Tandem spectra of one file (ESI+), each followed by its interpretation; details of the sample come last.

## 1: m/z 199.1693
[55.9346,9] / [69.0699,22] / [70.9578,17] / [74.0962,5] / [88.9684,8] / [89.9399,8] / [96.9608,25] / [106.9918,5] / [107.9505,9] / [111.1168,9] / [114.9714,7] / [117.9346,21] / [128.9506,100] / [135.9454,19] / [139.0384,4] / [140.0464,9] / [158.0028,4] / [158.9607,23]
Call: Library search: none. No confident formula. Fragments with one fitting formula: 111.1168 C8H15+, 69.0699 C5H9+. It comes off at 3.7 min.

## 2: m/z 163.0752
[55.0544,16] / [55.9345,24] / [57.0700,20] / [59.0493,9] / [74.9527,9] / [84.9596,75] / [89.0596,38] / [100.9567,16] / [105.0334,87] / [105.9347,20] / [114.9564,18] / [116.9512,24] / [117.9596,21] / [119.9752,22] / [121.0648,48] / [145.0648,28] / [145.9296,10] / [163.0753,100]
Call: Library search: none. No confident formula. Fragments with one fitting formula: 57.0700 C4H9+, 55.0544 C4H7+. It comes off at 3.7 min.

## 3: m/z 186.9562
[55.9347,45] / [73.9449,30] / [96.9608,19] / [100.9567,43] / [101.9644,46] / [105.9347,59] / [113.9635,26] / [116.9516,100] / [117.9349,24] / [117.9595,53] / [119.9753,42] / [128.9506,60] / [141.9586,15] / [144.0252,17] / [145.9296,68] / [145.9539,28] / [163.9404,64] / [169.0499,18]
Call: Likely inorganic or metal-containing ion. It comes off at 3.6 min.

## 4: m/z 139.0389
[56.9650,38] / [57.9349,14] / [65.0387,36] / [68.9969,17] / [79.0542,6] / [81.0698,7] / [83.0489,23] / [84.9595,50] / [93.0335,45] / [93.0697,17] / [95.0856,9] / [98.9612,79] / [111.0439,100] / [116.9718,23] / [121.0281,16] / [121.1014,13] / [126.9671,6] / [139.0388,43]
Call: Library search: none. No confident formula. Fragments with one fitting formula: 79.0542 C6H7+, 65.0387 C5H5+. It comes off at 3.7 min.

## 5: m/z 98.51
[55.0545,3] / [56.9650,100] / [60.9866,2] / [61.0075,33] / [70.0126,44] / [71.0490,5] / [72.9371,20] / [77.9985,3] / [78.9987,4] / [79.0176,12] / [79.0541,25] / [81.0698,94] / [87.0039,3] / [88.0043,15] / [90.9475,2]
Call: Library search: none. No confident formula. It comes off at 3.8 min.

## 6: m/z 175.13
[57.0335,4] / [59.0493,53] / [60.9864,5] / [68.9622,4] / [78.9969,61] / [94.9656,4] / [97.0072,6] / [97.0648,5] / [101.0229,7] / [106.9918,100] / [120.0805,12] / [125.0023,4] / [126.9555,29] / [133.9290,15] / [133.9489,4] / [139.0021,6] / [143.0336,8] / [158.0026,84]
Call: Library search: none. No confident formula. It comes off at 3.7 min.

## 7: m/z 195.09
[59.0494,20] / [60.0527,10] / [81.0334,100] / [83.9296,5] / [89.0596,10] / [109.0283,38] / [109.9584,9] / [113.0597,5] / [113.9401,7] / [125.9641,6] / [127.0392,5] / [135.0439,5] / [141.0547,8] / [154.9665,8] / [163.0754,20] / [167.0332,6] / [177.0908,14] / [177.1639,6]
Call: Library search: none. No confident formula. Fragments with one fitting formula: 89.0596 C4H9O2+, 59.0494 C3H7O+. It comes off at 3.7 min.

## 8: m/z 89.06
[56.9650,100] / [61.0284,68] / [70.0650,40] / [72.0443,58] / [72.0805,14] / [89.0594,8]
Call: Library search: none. No confident formula. Fragments with one fitting formula: 61.0284 C2H5O2+. It comes off at 3.7 min.

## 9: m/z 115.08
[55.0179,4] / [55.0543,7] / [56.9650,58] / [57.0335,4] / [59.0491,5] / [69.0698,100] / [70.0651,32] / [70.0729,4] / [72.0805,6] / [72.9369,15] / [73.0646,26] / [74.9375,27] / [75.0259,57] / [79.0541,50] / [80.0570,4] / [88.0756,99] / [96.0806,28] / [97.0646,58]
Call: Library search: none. No confident formula. It comes off at 3.7 min.

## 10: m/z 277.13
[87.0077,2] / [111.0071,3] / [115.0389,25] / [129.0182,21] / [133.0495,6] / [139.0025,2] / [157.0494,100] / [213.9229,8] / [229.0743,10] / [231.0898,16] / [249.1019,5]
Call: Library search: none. No confident formula. Fragments with one fitting formula: 115.0389 C5H7O3+. It comes off at 3.7 min.

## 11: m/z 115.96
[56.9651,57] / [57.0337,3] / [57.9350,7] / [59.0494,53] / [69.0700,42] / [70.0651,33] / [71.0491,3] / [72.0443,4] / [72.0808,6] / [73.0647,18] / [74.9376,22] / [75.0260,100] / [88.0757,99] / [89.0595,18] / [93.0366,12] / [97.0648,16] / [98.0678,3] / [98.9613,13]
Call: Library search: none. No confident formula. It comes off at 3.7 min.

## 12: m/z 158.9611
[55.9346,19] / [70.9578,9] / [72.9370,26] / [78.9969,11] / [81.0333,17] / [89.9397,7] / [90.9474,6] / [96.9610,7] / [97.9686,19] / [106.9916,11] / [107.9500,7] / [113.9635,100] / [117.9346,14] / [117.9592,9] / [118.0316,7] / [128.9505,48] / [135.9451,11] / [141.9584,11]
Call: Likely inorganic or metal-containing ion. It comes off at 3.6 min.

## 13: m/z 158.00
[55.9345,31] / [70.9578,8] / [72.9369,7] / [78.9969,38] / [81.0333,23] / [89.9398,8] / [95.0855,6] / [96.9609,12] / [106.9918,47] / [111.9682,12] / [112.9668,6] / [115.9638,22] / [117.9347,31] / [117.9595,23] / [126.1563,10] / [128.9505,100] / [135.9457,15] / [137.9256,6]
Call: Likely inorganic or metal-containing ion. It comes off at 3.6 min.

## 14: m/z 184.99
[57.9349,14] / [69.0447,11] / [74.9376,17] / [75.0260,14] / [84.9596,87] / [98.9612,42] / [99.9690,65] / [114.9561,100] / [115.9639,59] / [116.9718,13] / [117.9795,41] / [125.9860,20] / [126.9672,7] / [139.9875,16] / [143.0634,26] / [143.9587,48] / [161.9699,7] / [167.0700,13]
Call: Likely inorganic or metal-containing ion. It comes off at 3.7 min.

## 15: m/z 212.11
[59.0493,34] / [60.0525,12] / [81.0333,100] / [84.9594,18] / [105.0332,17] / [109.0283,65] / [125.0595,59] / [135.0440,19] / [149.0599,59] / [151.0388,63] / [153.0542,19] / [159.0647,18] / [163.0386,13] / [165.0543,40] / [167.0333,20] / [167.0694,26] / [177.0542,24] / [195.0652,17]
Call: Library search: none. No confident formula. Fragments with one fitting formula: 59.0493 C3H7O+. It comes off at 3.7 min.

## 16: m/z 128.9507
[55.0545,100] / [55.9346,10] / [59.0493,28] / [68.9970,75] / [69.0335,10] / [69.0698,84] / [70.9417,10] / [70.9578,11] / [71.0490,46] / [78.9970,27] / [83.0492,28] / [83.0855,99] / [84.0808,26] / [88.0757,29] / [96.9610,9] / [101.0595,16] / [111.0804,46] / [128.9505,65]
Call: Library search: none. No confident formula. It comes off at 3.7 min.

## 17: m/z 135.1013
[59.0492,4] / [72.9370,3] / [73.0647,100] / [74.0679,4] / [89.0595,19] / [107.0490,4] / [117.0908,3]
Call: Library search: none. No confident formula. Fragments with one fitting formula: 89.0595 C4H9O2+. Often a marker: 89.0595 (polyethylene glycol unit); isomers are possible. It comes off at 3.7 min.

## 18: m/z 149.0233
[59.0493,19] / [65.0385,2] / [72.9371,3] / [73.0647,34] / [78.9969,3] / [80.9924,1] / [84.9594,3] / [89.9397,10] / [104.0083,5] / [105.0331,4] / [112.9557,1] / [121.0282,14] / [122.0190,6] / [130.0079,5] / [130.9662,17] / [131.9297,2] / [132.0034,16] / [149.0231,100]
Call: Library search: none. No confident formula. It comes off at 3.8 min.

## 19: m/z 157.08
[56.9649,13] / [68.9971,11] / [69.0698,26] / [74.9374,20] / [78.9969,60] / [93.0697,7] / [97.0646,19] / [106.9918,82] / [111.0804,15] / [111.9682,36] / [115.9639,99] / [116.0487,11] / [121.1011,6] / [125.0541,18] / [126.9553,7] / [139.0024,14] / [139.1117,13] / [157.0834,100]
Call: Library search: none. No confident formula. Fragments with one fitting formula: 93.0697 C7H9+, 69.0698 C5H9+. It comes off at 3.6 min.

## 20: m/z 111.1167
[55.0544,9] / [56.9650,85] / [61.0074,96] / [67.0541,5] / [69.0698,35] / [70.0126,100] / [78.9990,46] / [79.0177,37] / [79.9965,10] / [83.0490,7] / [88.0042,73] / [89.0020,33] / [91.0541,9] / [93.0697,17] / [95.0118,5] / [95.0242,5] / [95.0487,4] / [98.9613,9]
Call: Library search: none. No confident formula. Fragments with one fitting formula: 69.0698 C5H9+, 67.0541 C5H7+, 55.0544 C4H7+. It comes off at 3.7 min.

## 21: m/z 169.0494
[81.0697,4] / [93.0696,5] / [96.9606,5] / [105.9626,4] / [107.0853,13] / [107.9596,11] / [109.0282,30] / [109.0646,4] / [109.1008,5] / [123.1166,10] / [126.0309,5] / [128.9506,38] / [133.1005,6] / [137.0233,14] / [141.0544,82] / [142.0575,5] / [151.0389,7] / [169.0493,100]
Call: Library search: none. No confident formula. Fragments with one fitting formula: 93.0696 C7H9+. It comes off at 3.7 min.

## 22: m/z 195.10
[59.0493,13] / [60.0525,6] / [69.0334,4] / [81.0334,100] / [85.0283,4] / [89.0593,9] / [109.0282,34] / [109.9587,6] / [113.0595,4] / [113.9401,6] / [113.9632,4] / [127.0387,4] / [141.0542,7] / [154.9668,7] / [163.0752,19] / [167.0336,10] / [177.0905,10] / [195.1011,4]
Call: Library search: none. No confident formula. Fragments with one fitting formula: 89.0593 C4H9O2+, 59.0493 C3H7O+. It comes off at 3.7 min.

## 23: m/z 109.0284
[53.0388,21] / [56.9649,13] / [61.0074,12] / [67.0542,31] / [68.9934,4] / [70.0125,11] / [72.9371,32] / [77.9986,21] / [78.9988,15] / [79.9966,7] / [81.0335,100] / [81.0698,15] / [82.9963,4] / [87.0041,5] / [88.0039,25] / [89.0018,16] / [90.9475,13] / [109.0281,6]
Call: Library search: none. No confident formula. Fragments with one fitting formula: 53.0388 C4H5+. It comes off at 3.7 min.

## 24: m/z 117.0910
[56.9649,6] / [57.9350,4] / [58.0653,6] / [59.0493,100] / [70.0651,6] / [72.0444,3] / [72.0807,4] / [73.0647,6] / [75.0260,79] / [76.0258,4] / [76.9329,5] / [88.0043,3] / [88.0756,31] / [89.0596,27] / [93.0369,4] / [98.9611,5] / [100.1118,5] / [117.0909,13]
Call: Possibly a dimer of the ion at 59.0493. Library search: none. No confident formula. Fragments with one fitting formula: 89.0596 C4H9O2+, 88.0756 C4H10NO+, 70.0651 C4H8N+, 59.0493 C3H7O+, 58.0653 C3H8N+. Often a marker: 89.0596 (polyethylene glycol unit); isomers are possible. It comes off at 3.7 min.

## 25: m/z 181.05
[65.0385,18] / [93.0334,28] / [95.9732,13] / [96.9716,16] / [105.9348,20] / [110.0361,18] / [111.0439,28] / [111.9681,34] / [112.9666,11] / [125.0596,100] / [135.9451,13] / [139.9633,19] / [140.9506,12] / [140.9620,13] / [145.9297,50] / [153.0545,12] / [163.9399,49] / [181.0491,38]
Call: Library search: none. No confident formula. Fragments with one fitting formula: 65.0385 C5H5+. It comes off at 3.8 min.

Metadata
Listed for the study as a whole: Bacteria, Fungi
Instrument: Q Exactive Plus
Study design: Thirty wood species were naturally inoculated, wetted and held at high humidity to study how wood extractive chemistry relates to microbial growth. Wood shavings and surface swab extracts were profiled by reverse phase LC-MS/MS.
Sample metadata: material: wood shavings extract; method: reverse phase LC-MS/MS, Q Exactive Plus; extract: 50% methanol soak
Dataset: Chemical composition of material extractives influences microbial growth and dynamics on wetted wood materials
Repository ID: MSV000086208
